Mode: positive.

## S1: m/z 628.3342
ABUNDANT (above 25% of base peak): [70.0658 [C4H8N+]	628.3329 [C32H46N5O8+ (precursor)]]
LESS ABUNDANT (5-25%): [130.0866 [C6H12NO2+]	175.1477 [C13H19+]	256.1178 [C12H18NO5+]]
LOW ABUNDANCE (below 5%): [83.0492 [C5H7O+]	109.1012 [C8H13+]	128.0711 [C6H10NO2+]	169.0492 [C8H9O4+]	177.0561	193.1583 [C13H21O+]	196.2262	211.1689 [C13H23O2+]	218.9797	309.9785	371.1534	418.1709 [C19H24N5O6+]]
Best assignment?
Tentative composition C32H46N5O8+. This scan alone may not settle the call. Estimated probability 0.78. Retention time: 4.9 min.
Possible structures for C32H45N5O8 [M+H]+ (probability): CC(C)CC(NC(=O)C(N)Cc1ccccc1)C(=O)NC(C(=O)NC(Cc1ccccc1)C(=O)NC(C(=O)O)C(C)O)C(C)O (in silico), p=0.06; CCC(C)C(N)C(=O)NC(C(=O)NC(Cc1ccccc1)C(=O)NC(Cc1ccccc1)C(=O)NC(C(=O)O)C(C)O)C(C)O (in silico), p=0.04; not listed, p=0.90

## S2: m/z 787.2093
ABUNDANT (above 25% of base peak): [177.0545 [C10H9O3+]]
LESS ABUNDANT (5-25%): [287.0551 [C15H11O6+]	321.0964 [C16H17O7+]	339.1073 [C16H19O8+]]
LOW ABUNDANCE (below 5%): [145.0287]
Which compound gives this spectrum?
[M+H]+ of C37H38O19; a weak lead is COc1cc(C=CC(=O)OCC2OC(Oc3c(-c4ccc(O)cc4)oc4cc(OC5OC(CO)C(O)C(O)C5O)cc(O)c4c3=O)C(O)C(O)C2O)ccc1O or something close to it. Class: Flavonoids. Estimated probability 0.53. Retention time: 4.7 min.
Possible structures for C37H38O19 [M+H]+ (probability): COc1cc(C=CC(=O)OCC2OC(OC3C(Oc4c(-c5ccc(O)cc5)oc5cc(O)cc(O)c5c4=O)OC(CO)C(O)C3O)C(O)C(O)C2O)ccc1O, p=0.09; COc1cc(C=CC(=O)OCC2OC(Oc3c(-c4ccc(O)cc4)oc4cc(OC5OC(CO)C(O)C(O)C5O)cc(O)c4c3=O)C(O)C(O)C2O)ccc1O, p=0.05; COc1cc(C=CC(=O)OC2C(Oc3cc(O)c4c(=O)c(OC5OC(CO)C(O)C(O)C5O)c(-c5ccc(O)cc5)oc4c3)OC(CO)C(O)C2O)ccc1O, p=0.05; Allivictoside F, COc1cc(C=CC(=O)OC2C(Oc3c(-c4ccc(O)cc4)oc4cc(OC5OC(CO)C(O)C(O)C5O)cc(O)c4c3=O)OC(CO)C(O)C2O)ccc1O, p=0.04; not listed, p=0.77

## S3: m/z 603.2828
ABUNDANT (above 25% of base peak): [86.0971 [C5H12N+]	120.0809 [C8H10N+]	315.1342 [C17H19N2O4+]	441.1503 [C31H21O3+]	445.1750	490.2000	518.1927 [C28H28N3O7+ (loss of C5H11N)]]
LESS ABUNDANT (5-25%): [119.0029	168.1347	185.0425 [C6H7N3O4+•]	389.6532	402.2614	440.1461 [C22H22N3O7+]	472.1895	508.7710	586.2635	587.8660]
Identity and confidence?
Ion C33H39N4O7+, likely [M+H]+ of C33H38N4O7; structure open. Class: Carboxylic acids and derivatives. Estimated probability 0.77. Retention time: 4.7 min.

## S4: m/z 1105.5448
ABUNDANT (above 25% of base peak): [85.0289 [C4H5O2+]	141.0181 [C6H5O4+]	435.3255 [C30H43O2+]	453.3361 [C30H45O3+]	471.3468 [C30H47O4+]]
LESS ABUNDANT (5-25%): [109.1015 [C8H13+]	111.0443 [C6H7O2+]	129.0546 [C6H9O3+]	147.0654 [C6H11O4+]	149.1326 [C11H17+]	163.0599 [C6H11O5+]	189.1638 [C14H21+]	203.1794 [C15H23+]	233.1534 [C15H21O2+]	395.2930	407.3309 [C29H43O+]	413.3043 [C27H41O3+]	441.3357 [C29H45O3+]]
What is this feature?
[M+H]+ of C53H84O24; a weak lead is CC1OC(OC2C(OC3C(OC4CCC5(C)C(CCC6(C)C5CC=C5C7CC(C)(C(=O)OC8OC(CO)C(O)C(O)C8O)CC(O)C7(C)CCC56C)C4(C)CO)OC(C(=O)O)C(O)C3O)OCC(O)C2O)C(O)C(O)C1O or something close to it. Estimated probability 0.52. Retention time: 5.0 min.

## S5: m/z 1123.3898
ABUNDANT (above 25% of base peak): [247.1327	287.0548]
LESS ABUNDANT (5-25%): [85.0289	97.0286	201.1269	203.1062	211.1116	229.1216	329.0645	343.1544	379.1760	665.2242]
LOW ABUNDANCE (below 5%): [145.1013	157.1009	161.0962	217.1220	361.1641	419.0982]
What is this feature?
Fragments with one fitting formula: 97.0286 C5H5O2+, 85.0289 C4H5O2+. No formula scored well. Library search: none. Retention time: 4.8 min.

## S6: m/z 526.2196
ABUNDANT (above 25% of base peak): [353.1126 [C19H17N2O5+]	494.1927 [C26H28N3O7+ (loss of CH4O)]]
LESS ABUNDANT (5-25%): [167.8104	297.9757	313.1180 [C17H17N2O4+]	325.1179 [C18H17N2O4+]	326.1315	349.2365	350.0971 [C15H16N3O7+]	385.1404 [C20H21N2O6+]	448.7326	482.3620]
LOW ABUNDANCE (below 5%): [75.0185	81.0493	84.9546]
Which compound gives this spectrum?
Tentative composition C27H32N3O8+. Estimated probability 0.51. Retention time: 5.0 min.

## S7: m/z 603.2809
ABUNDANT (above 25% of base peak): [86.0969 [C5H12N+]	315.1340 [C17H19N2O4+]	490.1972 [C27H28N3O6+]]
LESS ABUNDANT (5-25%): [69.0706 [C5H9+]	73.0292 [C3H5O2+]	85.0287 [C4H5O2+]	97.0287 [C5H5O2+]	120.0807 [C8H10N+]	133.0494 [C5H9O4+]	145.0495 [C6H9O4+]	163.0600 [C6H11O5+]	257.0919 [C14H13N2O3+]	462.2026 [C26H28N3O5+]	596.2778]
LOW ABUNDANCE (below 5%): [102.1363]
What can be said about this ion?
Ion C33H39N4O7+, likely [M+H]+ of C33H38N4O7; structure open. Class: Carboxylic acids and derivatives. Estimated probability 0.70. Retention time: 4.9 min.

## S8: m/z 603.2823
ABUNDANT (above 25% of base peak): [86.0970 [C5H12N+]	120.0810 [C8H10N+]	445.1757 [C26H25N2O5+]	490.1975 [C27H28N3O6+]	518.1921 [C28H28N3O7+ (loss of C5H11N)]]
LESS ABUNDANT (5-25%): [272.0920 [C15H14NO4+]	298.1071 [C17H16NO4+]	315.1334 [C17H19N2O4+]	343.1299 [C18H19N2O5+]	371.1234 [C19H19N2O6+]	419.1590	439.1862 [C24H27N2O6+]	462.2002	472.1827	473.1704 [C27H25N2O6+]	586.2530 [C33H36N3O7+ (loss of NH3)]	603.2911]
LOW ABUNDANCE (below 5%): [393.1826 [C23H25N2O4+]]
Identity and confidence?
Ion C33H39N4O7+, likely [M+H]+ of C33H38N4O7; structure open. Class: Carboxylic acids and derivatives. Estimated probability 0.81. Retention time: 4.7 min.

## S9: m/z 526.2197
ABUNDANT (above 25% of base peak): [353.1130 [C19H17N2O5+]	494.1921 [C26H28N3O7+ (loss of CH4O)]]
LESS ABUNDANT (5-25%): [140.0705 [C7H10NO2+]	313.1180 [C17H17N2O4+]	325.1179 [C18H17N2O4+]	335.1024 [C19H15N2O4+]	385.1392 [C20H21N2O6+]]
LOW ABUNDANCE (below 5%): [204.0655	295.1070	309.1236	345.1452	355.1295 [C19H19N2O5+]]
Best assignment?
Tentative composition C27H32N3O8+. Estimated probability 0.51. Retention time: 4.9 min.

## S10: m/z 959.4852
ABUNDANT (above 25% of base peak): [141.0182 [C6H5O4+]	435.3253 [C30H43O2+]	453.3360 [C30H45O3+]	471.3467 [C30H47O4+]]
LESS ABUNDANT (5-25%): [85.0288 [C4H5O2+]	97.0288 [C5H5O2+]	109.1015 [C8H13+]	127.0391 [C6H7O3+]	145.0493 [C6H9O4+]	149.1324 [C11H17+]	159.0287 [C6H7O5+]	163.0600 [C6H11O5+]	189.1638 [C14H21+]	201.1638 [C15H21+]	203.1793 [C15H23+]	407.3309 [C29H43O+]	413.3045 [C27H41O3+]	441.3365 [C29H45O3+]]
Best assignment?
[M+H]+ of C47H74O20; a weak lead is CC1(C)CCC2(C(=O)OC3OC(CO)C(O)C(O)C3O)CCC3(C)C(=CCC4C5(C)CC(O)C(OC6OC(C(=O)O)C(O)C(OC7OCC(O)C(O)C7O)C6O)C(C)(CO)C5CCC43C)C2C1 or something close to it. Estimated probability 0.52. Retention time: 5.0 min.
Possible structures for C47H74O20 [M+H]+ (probability): CC1(C)CCC2(C(=O)OC3OC(CO)C(O)C(O)C3O)CCC3(C)C(=CCC4C5(C)CC(O)C(OC6OC(C(=O)O)C(O)C(OC7OCC(O)C(O)C7O)C6O)C(C)(CO)C5CCC43C)C2C1, p=0.10; not listed, p=0.90

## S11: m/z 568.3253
ABUNDANT (above 25% of base peak): [104.1074 [C5H14NO+]	184.0733 [C5H15NO4P+]]
LESS ABUNDANT (5-25%): [412.2106 [C17H35NO8P+]	452.2411 [C20H39NO8P+]	532.3046 [C26H47NO8P+ (loss of 2 H2O)]	550.3112	568.3246 [C26H51NO10P+ (precursor)]]
LOW ABUNDANCE (below 5%): [86.0969 [C5H12N+]	514.2955]
What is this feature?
Tentatively the lipid PC 18:1;O2 (C26H50NO10P, [M+H]+). Estimated probability 0.81. Retention time: 5.0 min.

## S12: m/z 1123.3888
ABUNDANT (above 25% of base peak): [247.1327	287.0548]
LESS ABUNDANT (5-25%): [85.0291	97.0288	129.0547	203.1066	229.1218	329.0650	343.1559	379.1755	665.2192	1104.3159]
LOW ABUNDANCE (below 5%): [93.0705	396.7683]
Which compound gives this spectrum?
Fragments with one fitting formula: 97.0288 C5H5O2+, 85.0291 C4H5O2+. No formula scored well. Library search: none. Retention time: 4.8 min.

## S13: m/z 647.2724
ABUNDANT (above 25% of base peak): [285.1234 [C16H17N2O3+]	303.1338 [C16H19N2O4+]]
LESS ABUNDANT (5-25%): [140.0705 [C7H10NO2+]	204.0659 [C11H10NO3+]	206.0814 [C11H12NO3+]	243.1126 [C14H15N2O2+]	301.1181 [C16H17N2O4+]	313.1183 [C17H17N2O4+]	345.1440 [C18H21N2O5+]	474.1658 [C26H24N3O6+]]
LOW ABUNDANCE (below 5%): [174.0554	255.1130 [C15H15N2O2+]	489.1891	615.2422]
What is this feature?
Ion C34H39N4O9+, likely [M+H]+ of C34H38N4O9; structure open. This scan alone may not settle the call. Estimated probability 0.74. Retention time: 4.9 min.
Possible structures for C34H38N4O9 [M+H]+ (probability): COC(=O)C1C(=O)c2c([nH]c(Cc3[nH]c(C=O)c(C)c3CCO)c2C)C1c1[nH]c(C=C2NC(=O)C(CO)=C2C)c(C)c1CCC(=O)O (in silico), p=0.11; not listed, p=0.89

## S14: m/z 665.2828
ABUNDANT (above 25% of base peak): [301.1182 [C16H17N2O4+]	319.1289 [C16H19N2O5+]]
LESS ABUNDANT (5-25%): [140.0686	204.0652 [C11H10NO3+]	297.1236 [C17H17N2O3+]	337.1397 [C16H21N2O6+]	533.3143 [C31H41N4O4+]]
LOW ABUNDANCE (below 5%): [124.0759	206.0815 [C11H12NO3+]	259.1091	313.1199	315.1343	319.0911	329.1495 [C18H21N2O4+]	469.2961	474.1689	615.2495]
Which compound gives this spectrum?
Ion C34H41N4O10+, likely [M+H]+ of C34H40N4O10; structure open. This scan alone may not settle the call. Estimated probability 0.78. Retention time: 4.9 min.

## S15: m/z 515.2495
ABUNDANT (above 25% of base peak): [133.1012 [C10H13+]	191.1430 [C13H19O+]	209.1536 [C13H21O2+]]
LESS ABUNDANT (5-25%): [85.0291 [C4H5O2+]	103.0394 [C4H7O3+]	107.0858 [C8H11+]	127.0391 [C6H7O3+]	137.0961 [C9H13O+]	145.0497 [C6H9O4+]	149.1325 [C11H17+]	151.1117 [C10H15O+]	163.0602 [C6H11O5+]	163.1472	173.1326 [C13H17+]	205.0706 [C8H13O6+]	289.0918 [C12H17O8+]	307.1020 [C12H19O9+]]
LOW ABUNDANCE (below 5%): [109.0289 [C6H5O2+]]
Identity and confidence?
Ion C25H39O11+, likely [M+H]+ of C25H38O11; structure open. Estimated probability 0.84. Retention time: 5.1 min.
Possible structures for C25H38O11 [M+H]+ (probability): CC1=CC(=O)CC(C)(C)C1C=CC(C)OC1OC(CO)C(O)C(OC(=O)CC(C)(O)CC(=O)O)C1O (in silico), p=0.09; CC1=CC(=O)CC(C)(C)C1C=CC(C)OC1OC(COC(=O)CC(C)(O)CC(=O)O)C(O)C(O)C1O (in silico), p=0.09; not listed, p=0.82

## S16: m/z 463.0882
ABUNDANT (above 25% of base peak): [287.0549 [C15H11O6+]	301.0706 [C16H13O6+]]
LESS ABUNDANT (5-25%): [463.0856 [C21H19O12+ (precursor)]]
Best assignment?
Likely Luteolin 7-glucuronide, O=C(O)C1OC(Oc2cc(O)c3c(=O)cc(-c4ccc(O)c(O)c4)oc3c2)C(O)C(O)C1O or a close isomer (C21H18O12, [M+H]+). Class: Flavonoids. Estimated probability 0.70. Retention time: 4.9 min.
Possible structures (probability): Scutellarein-7-glucuronide, O=C(O)C1OC(Oc2cc3oc(-c4ccc(O)cc4)cc(=O)c3c(O)c2O)C(O)C(O)C1O as [M+H]+, p=0.28; Luteolin 7-glucuronide, O=C(O)C1OC(Oc2cc(O)c3c(=O)cc(-c4ccc(O)c(O)c4)oc3c2)C(O)C(O)C1O as [M+H]+, p=0.13; O=C(O)C1OC(Oc2cc3c(O)cc(O)cc3[o+]c2-c2ccc(O)c(O)c2)C(O)C(O)C1O as [M]+, p=0.05; Isoscutellarein 8-o-glucuronide, O=C(O)C1OC(Oc2c(O)cc(O)c3c(=O)cc(-c4ccc(O)cc4)oc23)C(O)C(O)C1O as [M+H]+, p=0.04; O=C(O)C1OC(Oc2cc(O)c3cc(O)c(-c4ccc(O)c(O)c4)[o+]c3c2)C(O)C(O)C1O as [M]+, p=0.03; not listed, p=0.47

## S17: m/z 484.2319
ABUNDANT (above 25% of base peak): [104.1073 [C5H14NO+]	184.0732 [C5H15NO4P+]	484.2297 [C20H39NO10P+ (precursor)]]
LESS ABUNDANT (5-25%): [59.0737	86.0970 [C5H12N+]	299.1125	312.1205 [C11H23NO7P+]	382.1980 [C16H33NO7P+]	466.2195 [C20H37NO9P+ (loss of H2O)]]
LOW ABUNDANCE (below 5%): [58.0662 [C3H8N+]	81.9224	105.9105	117.1172	146.8757	199.0002 [C4H8O7P+]	234.9074	262.1848	312.1548]
What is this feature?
Ion C20H39NO10P+, likely [M+H]+ of C20H38NO10P; structure open. Estimated probability 0.92. Retention time: 4.7 min.
Possible structures for C20H38NO10P [M+H]+ (probability): CCCCCC(=O)OCC(COP(=O)([O-])OCC[N+](C)(C)C)OC(=O)CCCCC(=O)O (in silico), p=0.04; CCCCCCC(=O)OCC(COP(=O)([O-])OCC[N+](C)(C)C)OC(=O)CCCC(=O)O (in silico), p=0.04; CCCCCC(=O)OC(COC(=O)CCCCC(=O)O)COP(=O)([O-])OCC[N+](C)(C)C (in silico), p=0.03; not listed, p=0.89

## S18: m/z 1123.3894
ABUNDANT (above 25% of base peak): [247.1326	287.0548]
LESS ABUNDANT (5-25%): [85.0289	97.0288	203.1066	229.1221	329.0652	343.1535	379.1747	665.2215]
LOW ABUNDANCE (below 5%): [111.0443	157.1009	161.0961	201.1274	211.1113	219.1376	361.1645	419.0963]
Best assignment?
Fragments with one fitting formula: 97.0288 C5H5O2+, 85.0289 C4H5O2+. No formula scored well. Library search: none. Retention time: 4.8 min.

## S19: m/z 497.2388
ABUNDANT (above 25% of base peak): [127.0392 [C6H7O3+]	149.0961 [C10H13O+]	187.0600 [C8H11O5+]	191.1431 [C13H19O+]]
LESS ABUNDANT (5-25%): [85.0289 [C4H5O2+]	97.0286 [C5H5O2+]	99.0443 [C5H7O2+]	103.0392 [C4H7O3+]	109.0286 [C6H5O2+]	133.1014 [C10H13+]	135.0807 [C9H11O+]	145.0495 [C6H9O4+]	163.0607 [C6H11O5+]	163.1485 [C12H19+]	173.1324 [C13H17+]	203.0551 [C8H11O6+]	209.1544 [C13H21O2+]	289.0924 [C12H17O8+]]
Identity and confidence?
Ion C25H37O10+, likely [M+H]+ of C25H36O10; structure open. Estimated probability 0.72. Retention time: 5.1 min.

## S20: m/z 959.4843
ABUNDANT (above 25% of base peak): [141.0181 [C6H5O4+]	435.3254 [C30H43O2+]	453.3359 [C30H45O3+]	471.3466 [C30H47O4+]]
LESS ABUNDANT (5-25%): [85.0289 [C4H5O2+]	97.0287 [C5H5O2+]	109.1014 [C8H13+]	145.0495 [C6H9O4+]	149.1323 [C11H17+]	159.0285 [C6H7O5+]	163.0602 [C6H11O5+]	189.1640 [C14H21+]	201.1633 [C15H21+]	203.1795 [C15H23+]	395.2933 [C27H39O2+]	407.3312 [C29H43O+]	413.3048 [C27H41O3+]	441.3356 [C29H45O3+]]
Annotation?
[M+H]+ of C47H74O20; a weak lead is CC1(C)CCC2(C(=O)OC3OC(CO)C(O)C(O)C3O)CCC3(C)C(=CCC4C5(C)CC(O)C(OC6OC(C(=O)O)C(O)C(OC7OCC(O)C(O)C7O)C6O)C(C)(CO)C5CCC43C)C2C1 or something close to it. Estimated probability 0.52. Retention time: 5.0 min.
Possible structures for C47H74O20 [M+H]+ (probability): CC1(C)CCC2(C(=O)OC3OC(CO)C(O)C(O)C3O)CCC3(C)C(=CCC4C5(C)CC(O)C(OC6OC(C(=O)O)C(O)C(OC7OCC(O)C(O)C7O)C6O)C(C)(CO)C5CCC43C)C2C1, p=0.10; not listed, p=0.90

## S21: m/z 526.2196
ABUNDANT (above 25% of base peak): [353.1131 [C19H17N2O5+]	494.1917 [C26H28N3O7+ (loss of CH4O)]]
LESS ABUNDANT (5-25%): [140.0705 [C7H10NO2+]	313.1185 [C17H17N2O4+]	325.1183 [C18H17N2O4+]	335.1028 [C19H15N2O4+]	385.1384 [C20H21N2O6+]]
LOW ABUNDANCE (below 5%): [278.0651	309.1230 [C18H17N2O3+]	345.1444	355.1279 [C19H19N2O5+]]
Annotation?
Tentative composition C27H32N3O8+. Estimated probability 0.51. Retention time: 4.9 min.

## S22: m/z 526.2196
ABUNDANT (above 25% of base peak): [353.1131 [C19H17N2O5+]	494.1921 [C26H28N3O7+ (loss of CH4O)]]
LESS ABUNDANT (5-25%): [292.2707	313.1168 [C14H19NO7+•]	325.1179 [C18H17N2O4+]	355.1280 [C19H19N2O5+]	385.1392 [C20H21N2O6+]	526.2252 [C27H32N3O8+ (precursor)]]
LOW ABUNDANCE (below 5%): [140.0700	309.1253	310.2812	335.1028	345.1460 [C18H21N2O5+]	354.1222	482.3554]
Which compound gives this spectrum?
Tentative composition C27H32N3O8+. Estimated probability 0.51. Retention time: 4.9 min.

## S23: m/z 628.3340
ABUNDANT (above 25% of base peak): [628.3317 [C32H46N5O8+ (precursor)]]
LESS ABUNDANT (5-25%): [70.0659 [C4H8N+]	100.1234	119.0855 [C9H11+]	130.0853	175.1485 [C13H19+]	187.0605 [C8H11O5+]	207.9810	256.1184	339.0081	436.1794	491.9278]
LOW ABUNDANCE (below 5%): [124.1475	133.0307]
Which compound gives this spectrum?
Tentative composition C32H46N5O8+. This scan alone may not settle the call. Estimated probability 0.78. Retention time: 4.9 min.
Possible structures for C32H45N5O8 [M+H]+ (probability): CC(C)CC(NC(=O)C(N)Cc1ccccc1)C(=O)NC(C(=O)NC(Cc1ccccc1)C(=O)NC(C(=O)O)C(C)O)C(C)O (in silico), p=0.06; CCC(C)C(N)C(=O)NC(C(=O)NC(Cc1ccccc1)C(=O)NC(Cc1ccccc1)C(=O)NC(C(=O)O)C(C)O)C(C)O (in silico), p=0.04; not listed, p=0.90

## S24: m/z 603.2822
ABUNDANT (above 25% of base peak): [86.0969 [C5H12N+]	315.1333 [C17H19N2O4+]	490.1968 [C27H28N3O6+]	603.2878 [C33H39N4O7+ (precursor)]]
LESS ABUNDANT (5-25%): [257.0915 [C14H13N2O3+]	462.2027 [C26H28N3O5+]	518.1921 [C28H28N3O7+ (loss of C5H11N)]]
LOW ABUNDANCE (below 5%): [82.9148	120.0809 [C8H10N+]	145.0488	269.1259	274.8277	388.4594]
Annotation?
Ion C33H39N4O7+, likely [M+H]+ of C33H38N4O7; structure open. Class: Carboxylic acids and derivatives. Estimated probability 0.71. Retention time: 4.9 min.

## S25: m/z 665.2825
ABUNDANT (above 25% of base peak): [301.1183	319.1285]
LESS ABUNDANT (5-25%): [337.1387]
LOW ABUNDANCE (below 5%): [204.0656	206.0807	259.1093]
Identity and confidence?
Tentative composition C33H45O14+. Another ion of the same compound would help confirm this. Some main peaks are unassigned, so the spectrum may be mixed. Retention time: 5.1 min.

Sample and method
Species: Medicago lupulina
MS platform: Orbitrap Fusion
Setting: botanical garden, adult live plants
Data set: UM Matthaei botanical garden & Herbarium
